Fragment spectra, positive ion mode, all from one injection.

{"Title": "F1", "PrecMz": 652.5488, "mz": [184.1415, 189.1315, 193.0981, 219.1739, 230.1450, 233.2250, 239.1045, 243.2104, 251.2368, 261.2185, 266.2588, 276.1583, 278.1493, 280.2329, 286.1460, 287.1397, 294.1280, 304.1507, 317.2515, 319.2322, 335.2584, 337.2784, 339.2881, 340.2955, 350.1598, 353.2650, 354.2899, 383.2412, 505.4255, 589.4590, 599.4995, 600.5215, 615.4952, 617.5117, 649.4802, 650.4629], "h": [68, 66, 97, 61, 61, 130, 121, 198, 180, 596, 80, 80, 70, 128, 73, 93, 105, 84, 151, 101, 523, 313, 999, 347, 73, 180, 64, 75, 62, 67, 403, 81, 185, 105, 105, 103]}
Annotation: Ion formula probably C39H74NO6+. RT 615 s.

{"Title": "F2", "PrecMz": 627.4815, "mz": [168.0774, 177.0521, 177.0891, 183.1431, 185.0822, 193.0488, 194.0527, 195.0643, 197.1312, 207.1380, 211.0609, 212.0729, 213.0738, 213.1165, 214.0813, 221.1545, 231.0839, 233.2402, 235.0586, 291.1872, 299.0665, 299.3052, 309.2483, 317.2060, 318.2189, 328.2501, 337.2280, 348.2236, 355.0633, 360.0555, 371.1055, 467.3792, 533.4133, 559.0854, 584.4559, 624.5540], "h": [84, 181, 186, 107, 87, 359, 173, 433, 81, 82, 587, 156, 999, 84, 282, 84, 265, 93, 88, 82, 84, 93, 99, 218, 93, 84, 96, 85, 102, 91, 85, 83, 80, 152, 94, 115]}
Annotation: Ion formula probably C36H67O8+. Another ion of the same compound would help confirm this. RT 621 s.

{"Title": "F3", "PrecMz": 647.4489, "mz": [181.0439, 193.0520, 211.0605, 212.0654, 213.0751, 223.1280, 263.2386, 277.2166, 313.2740, 314.2744, 337.2241, 337.2756, 338.2779, 363.1862, 364.1884, 391.2801, 407.2742, 423.2015, 467.3724, 474.2943, 475.3041, 476.3031, 477.3167, 533.3818, 535.3217, 536.3275, 537.3240, 575.5001, 576.4984, 587.4285, 588.4278, 589.4346, 631.4847, 632.4861, 645.5107, 647.4476], "h": [33, 36, 205, 50, 119, 50, 47, 50, 316, 33, 33, 101, 38, 43, 45, 59, 35, 75, 72, 139, 251, 84, 34, 35, 314, 102, 46, 111, 67, 284, 140, 49, 76, 36, 40, 999], "annotation": ["", "", "C10H11O5+", "", "C10H13O5+", "", "", "C18H29O2+", "C19H37O3+", "", "", "", "", "", "", "C22H40NaO4+", "", "", "", "C26H43NaO6+•", "C26H44NaO6+", "", "C26H46NaO6+", "", "C28H48NaO8+", "", "", "", "", "C34H60NaO6+ (loss of C2H4O2)", "", "", "", "", "", "precursor"]}
Annotation: Ion formula probably C36H64NaO8+. A better scan would help confirm this. RT 623 s.

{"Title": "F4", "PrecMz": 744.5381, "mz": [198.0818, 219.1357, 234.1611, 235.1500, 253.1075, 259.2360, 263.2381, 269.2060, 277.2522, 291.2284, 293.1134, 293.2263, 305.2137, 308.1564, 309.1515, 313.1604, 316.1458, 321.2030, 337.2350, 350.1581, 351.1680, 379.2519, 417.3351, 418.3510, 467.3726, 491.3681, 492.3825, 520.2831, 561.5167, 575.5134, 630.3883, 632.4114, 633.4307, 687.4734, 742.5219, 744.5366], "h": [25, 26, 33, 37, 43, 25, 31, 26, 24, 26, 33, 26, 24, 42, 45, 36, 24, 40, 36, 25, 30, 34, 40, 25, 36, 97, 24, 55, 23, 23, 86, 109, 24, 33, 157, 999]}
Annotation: Ion formula probably C37H79NO11P+. Another ion of the same compound would help confirm this. RT 617 s.

{"Title": "F5", "PrecMz": 644.5443, "mz": [165.0591, 183.0657, 191.1797, 193.0483, 195.0641, 211.0607, 212.0622, 213.0733, 215.1761, 231.0894, 235.0610, 239.2367, 245.2243, 250.1392, 250.2608, 267.0038, 313.2722, 314.2766, 320.1911, 337.2766, 338.2746, 363.1804, 389.2787, 410.2710, 423.2075, 474.2923, 475.3047, 533.3670, 535.3228, 536.3351, 548.4069, 575.5010, 576.5045, 587.4289, 588.4529, 597.3808], "h": [37, 36, 35, 204, 58, 999, 156, 102, 35, 86, 79, 64, 37, 35, 40, 44, 371, 84, 37, 255, 53, 50, 35, 41, 56, 51, 209, 39, 280, 78, 35, 165, 163, 149, 35, 42], "annotation": ["", "", "", "", "C10H11O4+", "C10H11O5+", "", "", "", "", "", "C16H31O+", "", "", "", "", "C19H37O3+", "", "", "C24H35N+•", "", "", "", "", "", "", "", "", "", "", "", "", "", "", "", ""]}
Annotation: Ion formula probably C37H74NO7+. A better scan would help confirm this. RT 623 s.

{"Title": "F6", "PrecMz": 670.5610, "mz": [199.1290, 227.1778, 229.1806, 243.1622, 245.2265, 247.2419, 248.2455, 263.2372, 265.2540, 266.2536, 302.2921, 312.1207, 319.2664, 335.2696, 337.2743, 338.2772, 339.2897, 340.2914, 341.2974, 353.2640, 365.2985, 384.2422, 391.2876, 493.3864, 494.4006, 494.4341, 495.3925, 507.4056, 509.4706, 528.4868, 546.4905, 601.5175, 602.5222, 603.5222, 620.5349, 651.6554], "h": [26, 25, 26, 26, 89, 91, 32, 138, 117, 46, 22, 27, 47, 26, 745, 135, 999, 214, 29, 67, 32, 33, 23, 98, 47, 23, 30, 22, 30, 40, 55, 727, 274, 78, 43, 28], "annotation": ["", "", "", "", "C18H29+", "C18H31+", "", "C18H31O+", "", "", "", "", "", "", "C21H37O3+", "", "C21H39O3+", "", "", "", "", "", "", "", "", "", "", "", "", "", "", "", "", "", "", ""]}
Annotation: Likely formula C39H72O7 ([M+NH4]+, ion C39H76NO7+). RT 625 s.

{"Title": "F7", "PrecMz": 644.5089, "mz": [177.0544, 177.0852, 181.0512, 185.0763, 193.0522, 194.0602, 195.0642, 202.0734, 207.0649, 208.9879, 211.0606, 213.0751, 213.1178, 213.1621, 214.0850, 215.0868, 225.0735, 229.0701, 231.0793, 232.1321, 235.0568, 243.2154, 253.0775, 260.2020, 286.1820, 319.1923, 342.2433, 345.2741, 406.2369, 473.3867, 535.3224, 642.4847], "h": [38, 26, 58, 43, 211, 28, 171, 22, 23, 28, 223, 999, 27, 21, 78, 32, 26, 72, 28, 22, 56, 24, 22, 22, 21, 24, 21, 22, 24, 20, 63, 38], "annotation": ["", "", "", "", "", "", "C10H11O4+", "", "", "", "C10H11O5+", "C10H13O5+", "", "", "C13H12NO2+", "", "", "C10H13O6+", "", "", "", "", "", "", "", "", "", "", "", "", "", ""]}
Annotation: Ion formula probably C36H70NO8+. A better scan would help confirm this. RT 619 s.

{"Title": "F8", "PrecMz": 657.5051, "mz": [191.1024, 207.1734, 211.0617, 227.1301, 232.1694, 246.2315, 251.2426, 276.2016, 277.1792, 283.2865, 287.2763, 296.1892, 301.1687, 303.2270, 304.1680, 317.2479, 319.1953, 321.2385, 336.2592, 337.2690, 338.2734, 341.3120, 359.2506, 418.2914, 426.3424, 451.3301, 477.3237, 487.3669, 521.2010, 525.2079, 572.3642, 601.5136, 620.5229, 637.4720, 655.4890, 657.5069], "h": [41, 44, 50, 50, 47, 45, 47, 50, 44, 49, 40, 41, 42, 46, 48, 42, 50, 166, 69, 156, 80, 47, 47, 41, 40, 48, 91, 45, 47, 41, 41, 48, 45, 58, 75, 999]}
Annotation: Ion formula probably C39H70NaO6+. A better scan would help confirm this. RT 613 s.

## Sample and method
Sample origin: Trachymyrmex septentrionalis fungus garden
MS platform: maXis
Extract: dichloromethane/methanol
Method: C18 reversed phase, ESI, maXis Q-TOF
Material: fungus garden
Data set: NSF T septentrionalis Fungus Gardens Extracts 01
